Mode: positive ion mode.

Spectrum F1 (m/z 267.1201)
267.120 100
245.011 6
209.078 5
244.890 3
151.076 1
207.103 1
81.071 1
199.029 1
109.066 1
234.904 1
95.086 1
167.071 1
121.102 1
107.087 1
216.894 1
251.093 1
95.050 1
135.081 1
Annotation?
Best ion formula, uncertain: C12H20NaO5+. This scan alone may not settle the call. It comes off at 79 s.

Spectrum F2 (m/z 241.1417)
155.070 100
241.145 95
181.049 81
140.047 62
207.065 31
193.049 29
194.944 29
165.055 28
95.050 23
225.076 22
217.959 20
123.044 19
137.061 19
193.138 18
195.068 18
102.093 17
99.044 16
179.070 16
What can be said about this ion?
Losses from the precursor: CH4S to 193.138. Low-mass fragments fit 123.044 C7H7O2+. It comes off at 78 s.

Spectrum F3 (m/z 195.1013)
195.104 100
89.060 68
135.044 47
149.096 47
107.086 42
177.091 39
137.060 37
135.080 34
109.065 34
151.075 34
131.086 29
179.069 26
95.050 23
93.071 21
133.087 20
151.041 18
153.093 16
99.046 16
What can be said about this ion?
Losses from the precursor: H2O to 177.091, CH2O2 to 149.096, C2H4O2 to 135.080, CH2O2 + H2O to 131.086. Tentative formulas, best first: C11H15O3+ (score 0.93, explains 60%). If C11H15O3+: peaks explained: 177.091 C11H13O2+, 151.075 C9H11O2+, 149.096 C10H13O+, 137.060 C8H9O2+, 135.080 C9H11O+, 135.044 C8H7O2+, 131.086 C10H11+, 109.065 C7H9O+, 107.086 C8H11+. It comes off at 78 s.

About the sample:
Listed for the study as a whole: Homo sapiens, environmental samples
Instrument: Orbitrap (Q-Exactive)
Study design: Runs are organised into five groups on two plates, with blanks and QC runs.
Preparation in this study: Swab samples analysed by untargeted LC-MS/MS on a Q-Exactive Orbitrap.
Material: swab
